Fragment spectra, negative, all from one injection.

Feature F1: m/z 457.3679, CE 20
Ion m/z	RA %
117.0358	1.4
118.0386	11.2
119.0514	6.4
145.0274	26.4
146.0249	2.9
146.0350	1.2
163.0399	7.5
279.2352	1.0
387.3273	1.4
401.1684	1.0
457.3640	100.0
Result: Composition C30H49O3-; not identified further. tR 278 s.

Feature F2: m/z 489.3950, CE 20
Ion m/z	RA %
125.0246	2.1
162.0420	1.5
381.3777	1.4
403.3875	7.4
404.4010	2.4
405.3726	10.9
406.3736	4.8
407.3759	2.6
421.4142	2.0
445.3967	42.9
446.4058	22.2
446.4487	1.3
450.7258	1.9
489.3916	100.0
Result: Best ion formula, uncertain: C31H53O4-. tR 290 s.

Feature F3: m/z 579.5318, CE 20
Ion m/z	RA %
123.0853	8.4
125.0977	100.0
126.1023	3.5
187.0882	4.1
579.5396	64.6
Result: Best ion formula, uncertain: C37H71O4-. tR 389 s.
Fragment ions: m/z 125.0977 C8H13O-; m/z 579.5396 precursor

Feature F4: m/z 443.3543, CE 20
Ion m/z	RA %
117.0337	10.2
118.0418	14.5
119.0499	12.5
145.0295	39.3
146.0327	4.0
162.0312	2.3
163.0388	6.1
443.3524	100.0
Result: Likely icosyl (E)-3-(4-hydroxyphenyl)prop-2-enoate, CCCCCCCCCCCCCCCCCCCCOC(=O)C=Cc1ccc(O)cc1 or a close isomer (C29H48O3, [M-H]-). tR 264 s.
Fragment ions: m/z 117.0337 C8H5O-; m/z 119.0499 C8H7O-; m/z 145.0295 C9H5O2-; m/z 163.0388 C9H7O3-; m/z 443.3524 precursor
Candidates for C29H48O3 [M-H]-, with the chance of each: icosyl (E)-3-(4-hydroxyphenyl)prop-2-enoate, CCCCCCCCCCCCCCCCCCCCOC(=O)C=Cc1ccc(O)cc1: 0.70; other: 0.30

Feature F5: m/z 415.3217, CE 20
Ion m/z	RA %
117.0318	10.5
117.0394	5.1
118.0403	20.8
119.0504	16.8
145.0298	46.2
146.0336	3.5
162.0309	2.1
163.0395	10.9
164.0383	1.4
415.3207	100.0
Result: Tentatively Octadecyl cis-p-coumarate, CCCCCCCCCCCCCCCCCCOC(=O)C=Cc1ccc(O)cc1 or a related isomer (C27H44O3, [M-H]-). Likely class: Cinnamic acids and derivatives. tR 237 s.
Fragment ions: m/z 119.0504 C8H7O-; m/z 145.0298 C9H5O2-; m/z 163.0395 C9H7O3-; m/z 415.3207 precursor
Candidates for C27H44O3 [M-H]-, with the chance of each: Octadecyl cis-p-coumarate, CCCCCCCCCCCCCCCCCCOC(=O)C=Cc1ccc(O)cc1: 0.50; other: 0.50

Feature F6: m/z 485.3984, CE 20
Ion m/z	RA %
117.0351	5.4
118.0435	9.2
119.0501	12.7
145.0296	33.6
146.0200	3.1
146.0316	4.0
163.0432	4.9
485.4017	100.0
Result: Tentatively tricosyl 3-(4-hydroxyphenyl)prop-2-enoate, CCCCCCCCCCCCCCCCCCCCCCCOC(=O)C=Cc1ccc(O)cc1 or a related isomer (C32H54O3, [M-H]-). Likely class: Cinnamic acids and derivatives. tR 308 s.
Fragment ions: m/z 117.0351 C8H5O-; m/z 119.0501 C8H7O-; m/z 145.0296 C9H5O2-; m/z 485.4017 precursor
Candidates for C32H54O3 [M-H]-, with the chance of each: tricosyl 3-(4-hydroxyphenyl)prop-2-enoate, CCCCCCCCCCCCCCCCCCCCCCCOC(=O)C=Cc1ccc(O)cc1: 0.51; other: 0.49

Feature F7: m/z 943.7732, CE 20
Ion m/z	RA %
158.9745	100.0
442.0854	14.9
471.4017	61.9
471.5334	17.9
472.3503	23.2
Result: Composition C62H103O6-; not identified further. Another ion of the same compound would help confirm this. Some main peaks are unassigned, so the spectrum may be mixed. tR 294 s.

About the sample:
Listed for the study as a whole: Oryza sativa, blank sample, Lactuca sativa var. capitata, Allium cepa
Instrument: Waters Xevo G2 Q-Tof
Sample metadata: organism: Fragaria x ananassa; tissue: calyx
Study: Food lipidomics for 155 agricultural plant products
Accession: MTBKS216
